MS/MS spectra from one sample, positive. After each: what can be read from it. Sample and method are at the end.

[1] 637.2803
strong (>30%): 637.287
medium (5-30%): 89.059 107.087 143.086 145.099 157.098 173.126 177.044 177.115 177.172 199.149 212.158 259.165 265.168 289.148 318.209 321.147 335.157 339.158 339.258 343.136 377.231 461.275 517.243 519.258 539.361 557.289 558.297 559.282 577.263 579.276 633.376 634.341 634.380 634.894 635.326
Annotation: Fragments with one fitting formula: 143.086 C11H11+, 89.059 C4H9O2+. RT = 5.3 min

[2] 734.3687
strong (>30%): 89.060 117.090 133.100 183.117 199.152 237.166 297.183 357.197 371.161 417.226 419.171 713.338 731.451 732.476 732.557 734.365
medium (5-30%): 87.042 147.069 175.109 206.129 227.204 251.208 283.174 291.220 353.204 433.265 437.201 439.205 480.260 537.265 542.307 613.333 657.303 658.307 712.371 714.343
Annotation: Fragments with one fitting formula: 89.060 C4H9O2+. RT = 5.6 min

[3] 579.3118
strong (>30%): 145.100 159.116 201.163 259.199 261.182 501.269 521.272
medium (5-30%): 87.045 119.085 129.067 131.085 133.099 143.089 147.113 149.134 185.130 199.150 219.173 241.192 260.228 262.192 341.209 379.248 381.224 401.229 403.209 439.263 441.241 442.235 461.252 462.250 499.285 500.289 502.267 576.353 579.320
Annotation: Fragments with one fitting formula: 159.116 C12H15+, 131.085 C10H11+, 119.085 C9H11+. RT = 5.6 min

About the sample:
Organism: Homo sapiens
Mass spectrometer: maXis
Preparation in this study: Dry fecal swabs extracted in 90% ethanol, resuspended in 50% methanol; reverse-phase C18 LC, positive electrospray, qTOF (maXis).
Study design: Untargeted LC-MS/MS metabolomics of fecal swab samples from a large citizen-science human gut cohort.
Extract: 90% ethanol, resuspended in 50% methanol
Material: feces
Study: AmericanGut3K dataset
